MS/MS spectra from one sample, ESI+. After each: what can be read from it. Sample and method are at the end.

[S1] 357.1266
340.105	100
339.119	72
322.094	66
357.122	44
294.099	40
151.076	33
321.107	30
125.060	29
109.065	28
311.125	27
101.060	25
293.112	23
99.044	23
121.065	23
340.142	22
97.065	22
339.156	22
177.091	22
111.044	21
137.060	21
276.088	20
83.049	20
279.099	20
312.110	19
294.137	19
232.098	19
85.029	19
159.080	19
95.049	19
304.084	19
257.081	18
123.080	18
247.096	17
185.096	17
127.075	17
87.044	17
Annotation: Precursor loses 2 H2O to 321.107. Fragments with one fitting formula: 127.075 C7H11O2+, 125.060 C7H9O2+, 123.080 C8H11O+, 121.065 C8H9O+, 111.044 C6H7O2+, 109.065 C7H9O+, 101.060 C5H9O2+, 99.044 C5H7O2+, 97.065 C6H9O+, 95.049 C6H7O+, 87.044 C4H7O2+, 85.029 C4H5O2+, 83.049 C5H7O+. Formula: undetermined. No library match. Retention 92 s.

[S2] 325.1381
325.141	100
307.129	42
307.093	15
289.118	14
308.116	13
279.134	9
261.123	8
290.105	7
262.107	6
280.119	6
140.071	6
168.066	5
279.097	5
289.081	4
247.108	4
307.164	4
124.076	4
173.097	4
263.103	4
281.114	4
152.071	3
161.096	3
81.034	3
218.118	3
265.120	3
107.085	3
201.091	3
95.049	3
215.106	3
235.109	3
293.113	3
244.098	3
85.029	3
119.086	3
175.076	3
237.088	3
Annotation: C15H21N2O6+; most likely C15H20N2O6 as [M+H]+. No structure assigned. Confidence 0.87. Retention 93 s.
Peaks:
  81.034 C5H5O+
  85.029 C4H5O2+
  95.049 C6H7O+
  107.085 C8H11+
  119.086 C9H11+
  124.076 C7H10NO+
  140.071 C7H10NO2+
  152.071 C8H10NO2+
  161.096 C11H13O+
  168.066 C8H10NO3+
  173.097 C12H13O+
  175.076 C11H11O2+
  201.091 C13H13O2+
  215.106 C14H15O2+
  218.118 C13H16NO2+
  235.109 C12H15N2O3+
  237.088 C11H13N2O4+
  247.108 C13H15N2O3+
  261.123 C14H17N2O3+
  262.107 C14H16NO4+
  263.103 C13H15N2O4+
  279.097 C13H15N2O5+
  279.134 C14H19N2O4+
  280.119 C14H18NO5+
  281.114 C13H17N2O5+
  289.118 C15H17N2O4+
  293.113 C14H17N2O5+
  307.129 C15H19N2O5+
  325.141 C15H21N2O6+ precursor

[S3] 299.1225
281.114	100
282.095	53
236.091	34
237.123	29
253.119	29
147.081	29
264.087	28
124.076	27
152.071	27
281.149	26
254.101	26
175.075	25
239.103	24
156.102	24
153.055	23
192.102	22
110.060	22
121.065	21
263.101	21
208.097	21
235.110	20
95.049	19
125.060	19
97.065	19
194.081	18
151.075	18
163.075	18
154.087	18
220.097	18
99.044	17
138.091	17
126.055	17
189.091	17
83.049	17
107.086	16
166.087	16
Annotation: Composition C13H19N2O6+; not identified further. A better scan would help confirm this. Confidence 0.90. Retention 97 s.
Peaks:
  83.049 C5H7O+
  95.049 C6H7O+
  97.065 C6H9O+
  99.044 C5H7O2+
  107.086 C8H11+
  110.060 C6H8NO+
  121.065 C8H9O+
  124.076 C7H10NO+
  125.060 C7H9O2+
  126.055 C6H8NO2+
  138.091 C8H12NO+
  147.081 C10H11O+
  151.075 C9H11O2+
  152.071 C8H10NO2+
  153.055 C8H9O3+
  154.087 C8H12NO2+
  156.102 C8H14NO2+
  163.075 C10H11O2+
  166.087 C9H12NO2+
  175.075 C11H11O2+
  189.091 C12H13O2+
  192.102 C11H14NO2+
  194.081 C10H12NO3+
  208.097 C11H14NO3+
  220.097 C12H14NO3+
  236.091 C12H14NO4+
  237.123 C12H17N2O3+
  239.103 C11H15N2O4+
  253.119 C12H17N2O4+
  254.101 C12H16NO5+
  264.087 C13H14NO5+
  281.114 C13H17N2O5+

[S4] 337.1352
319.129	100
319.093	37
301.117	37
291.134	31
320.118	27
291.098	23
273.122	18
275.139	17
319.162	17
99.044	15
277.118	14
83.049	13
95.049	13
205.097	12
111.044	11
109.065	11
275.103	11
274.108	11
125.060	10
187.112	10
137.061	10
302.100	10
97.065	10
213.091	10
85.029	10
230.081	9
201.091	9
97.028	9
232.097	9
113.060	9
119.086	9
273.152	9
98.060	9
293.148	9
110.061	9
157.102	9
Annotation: Fragments with one fitting formula: 157.102 C12H13+, 125.060 C7H9O2+, 119.086 C9H11+, 113.060 C6H9O2+, 111.044 C6H7O2+, 110.061 C6H8NO+, 109.065 C7H9O+, 99.044 C5H7O2+, 98.060 C5H8NO+, 97.065 C6H9O+, 97.028 C5H5O2+, 95.049 C6H7O+, 85.029 C4H5O2+, 83.049 C5H7O+. Formula: undetermined. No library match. Retention 98 s.

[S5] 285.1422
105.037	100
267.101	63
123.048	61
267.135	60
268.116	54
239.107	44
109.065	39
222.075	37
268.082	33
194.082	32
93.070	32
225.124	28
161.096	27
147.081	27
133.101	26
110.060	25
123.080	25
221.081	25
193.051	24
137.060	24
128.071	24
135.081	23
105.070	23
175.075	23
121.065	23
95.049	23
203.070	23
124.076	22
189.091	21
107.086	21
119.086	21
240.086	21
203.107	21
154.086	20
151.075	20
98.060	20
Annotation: Precursor loses NH3 to 268.116. Fragments with one fitting formula: 133.101 C10H13+, 128.071 C6H10NO2+, 119.086 C9H11+, 107.086 C8H11+, 105.070 C8H9+, 98.060 C5H8NO+, 93.070 C7H9+. Formula: undetermined. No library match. Retention 107 s.

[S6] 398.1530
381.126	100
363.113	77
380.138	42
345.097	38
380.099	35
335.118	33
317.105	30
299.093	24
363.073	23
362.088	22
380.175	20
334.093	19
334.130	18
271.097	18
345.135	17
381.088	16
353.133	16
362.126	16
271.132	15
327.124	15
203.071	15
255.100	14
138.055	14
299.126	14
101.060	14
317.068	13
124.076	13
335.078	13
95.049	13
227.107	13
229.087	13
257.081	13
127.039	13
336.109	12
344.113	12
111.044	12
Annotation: Reads as metal adduct ion. Confidence 0.50. Retention 107 s.

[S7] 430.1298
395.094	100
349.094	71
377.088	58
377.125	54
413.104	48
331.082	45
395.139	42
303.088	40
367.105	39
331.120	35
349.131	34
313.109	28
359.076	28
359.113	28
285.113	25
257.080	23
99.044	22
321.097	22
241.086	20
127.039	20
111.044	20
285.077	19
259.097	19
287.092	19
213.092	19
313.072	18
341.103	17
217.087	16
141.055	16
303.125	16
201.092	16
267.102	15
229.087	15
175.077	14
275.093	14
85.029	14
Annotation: Reads as metal adduct ion. Confidence 0.70. Retention 113 s.

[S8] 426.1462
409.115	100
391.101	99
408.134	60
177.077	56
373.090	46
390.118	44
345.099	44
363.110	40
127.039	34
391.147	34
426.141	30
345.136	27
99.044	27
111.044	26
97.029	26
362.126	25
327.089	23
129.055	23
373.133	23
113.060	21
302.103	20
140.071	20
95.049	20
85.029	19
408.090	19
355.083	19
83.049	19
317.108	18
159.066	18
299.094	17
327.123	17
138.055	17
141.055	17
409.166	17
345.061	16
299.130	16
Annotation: Fragments with one fitting formula: 141.055 C7H9O3+, 140.071 C7H10NO2+, 138.055 C7H8NO2+, 129.055 C6H9O3+, 127.039 C6H7O3+, 113.060 C6H9O2+, 111.044 C6H7O2+, 99.044 C5H7O2+, 97.029 C5H5O2+, 95.049 C6H7O+, 85.029 C4H5O2+, 83.049 C5H7O+. Formula: undetermined. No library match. Retention 116 s.

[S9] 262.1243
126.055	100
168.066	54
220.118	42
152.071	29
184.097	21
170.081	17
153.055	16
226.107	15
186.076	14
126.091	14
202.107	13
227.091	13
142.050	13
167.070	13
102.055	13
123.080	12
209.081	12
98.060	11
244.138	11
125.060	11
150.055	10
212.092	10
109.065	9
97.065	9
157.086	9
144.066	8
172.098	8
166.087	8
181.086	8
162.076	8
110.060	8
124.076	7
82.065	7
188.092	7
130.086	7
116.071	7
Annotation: Fragments with one fitting formula: 157.086 C8H13O3+, 126.091 C7H12NO+, 124.076 C7H10NO+, 110.060 C6H8NO+, 109.065 C7H9O+, 98.060 C5H8NO+, 97.065 C6H9O+, 82.065 C5H8N+. Formula: undetermined. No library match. Retention 116 s.

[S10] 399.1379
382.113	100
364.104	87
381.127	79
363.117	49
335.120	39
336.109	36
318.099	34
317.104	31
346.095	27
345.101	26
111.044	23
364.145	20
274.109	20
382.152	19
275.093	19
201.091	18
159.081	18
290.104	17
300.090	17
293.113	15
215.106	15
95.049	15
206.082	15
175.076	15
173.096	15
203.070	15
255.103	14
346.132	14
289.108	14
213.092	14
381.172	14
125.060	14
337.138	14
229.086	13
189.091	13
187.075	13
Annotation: Precursor loses NH3 to 382.113, H2O to 381.127, 2 H2O to 363.117. Fragments with one fitting formula: 125.060 C7H9O2+, 111.044 C6H7O2+, 95.049 C6H7O+. Formula: undetermined. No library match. Retention 120 s.

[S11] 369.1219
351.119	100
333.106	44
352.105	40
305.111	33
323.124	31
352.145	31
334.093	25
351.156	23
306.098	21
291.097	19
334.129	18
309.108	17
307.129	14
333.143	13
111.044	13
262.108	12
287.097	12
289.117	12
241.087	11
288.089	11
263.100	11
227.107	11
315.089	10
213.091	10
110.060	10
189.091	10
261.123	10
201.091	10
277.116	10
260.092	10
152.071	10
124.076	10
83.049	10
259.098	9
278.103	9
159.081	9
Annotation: Reads as metal adduct ion. Confidence 0.54. Retention 121 s.

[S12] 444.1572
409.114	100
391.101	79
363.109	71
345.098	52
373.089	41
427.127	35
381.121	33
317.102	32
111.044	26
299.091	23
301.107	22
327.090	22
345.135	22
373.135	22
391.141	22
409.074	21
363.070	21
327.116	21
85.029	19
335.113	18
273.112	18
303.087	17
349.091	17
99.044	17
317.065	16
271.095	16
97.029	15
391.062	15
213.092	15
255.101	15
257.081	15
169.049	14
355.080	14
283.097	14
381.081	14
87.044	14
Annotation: Fragments with one fitting formula: 111.044 C6H7O2+, 99.044 C5H7O2+, 97.029 C5H5O2+, 87.044 C4H7O2+, 85.029 C4H5O2+. Formula: undetermined. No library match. Retention 122 s.

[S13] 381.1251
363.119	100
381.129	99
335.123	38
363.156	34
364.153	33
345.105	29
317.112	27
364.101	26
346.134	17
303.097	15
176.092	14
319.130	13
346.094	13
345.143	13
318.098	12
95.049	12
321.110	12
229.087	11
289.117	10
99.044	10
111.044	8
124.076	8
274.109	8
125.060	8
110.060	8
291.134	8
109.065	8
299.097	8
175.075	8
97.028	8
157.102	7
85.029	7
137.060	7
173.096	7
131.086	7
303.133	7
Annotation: Precursor loses 2 H2O to 345.105. Fragments with one fitting formula: 157.102 C12H13+, 131.086 C10H11+, 125.060 C7H9O2+, 124.076 C7H10NO+, 111.044 C6H7O2+, 110.060 C6H8NO+, 109.065 C7H9O+, 99.044 C5H7O2+, 97.028 C5H5O2+, 95.049 C6H7O+, 85.029 C4H5O2+. Formula: undetermined. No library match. Retention 122 s.

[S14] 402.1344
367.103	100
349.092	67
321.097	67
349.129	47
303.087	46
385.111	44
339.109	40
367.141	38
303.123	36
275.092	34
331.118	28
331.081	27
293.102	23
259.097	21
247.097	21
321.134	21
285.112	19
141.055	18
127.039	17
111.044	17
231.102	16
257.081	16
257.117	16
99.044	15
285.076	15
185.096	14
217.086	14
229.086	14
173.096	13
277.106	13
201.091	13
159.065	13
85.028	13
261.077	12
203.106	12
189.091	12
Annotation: Reads as metal adduct ion. Confidence 0.60. Retention 129 s.

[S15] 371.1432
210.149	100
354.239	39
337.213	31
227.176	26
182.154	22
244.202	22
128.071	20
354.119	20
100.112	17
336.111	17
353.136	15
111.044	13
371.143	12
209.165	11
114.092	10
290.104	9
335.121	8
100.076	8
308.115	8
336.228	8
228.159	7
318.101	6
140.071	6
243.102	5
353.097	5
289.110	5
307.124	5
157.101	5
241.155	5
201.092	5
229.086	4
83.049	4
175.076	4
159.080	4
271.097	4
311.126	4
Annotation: Fragments with one fitting formula: 157.101 C12H13+, 140.071 C7H10NO2+, 128.071 C6H10NO2+, 114.092 C6H12NO+, 111.044 C6H7O2+, 100.112 C6H14N+, 100.076 C5H10NO+. Formula: undetermined. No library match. Retention 133 s.

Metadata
Source given for the study: environmental samples
Acquired on: Q Exactive
Study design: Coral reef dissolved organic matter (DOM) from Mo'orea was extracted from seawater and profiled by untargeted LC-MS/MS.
Material: seawater DOM (PPL extract)
Method: Q Exactive LC-MS/MS, PPL extract
Setting: coral reef, Mo'orea
Dataset: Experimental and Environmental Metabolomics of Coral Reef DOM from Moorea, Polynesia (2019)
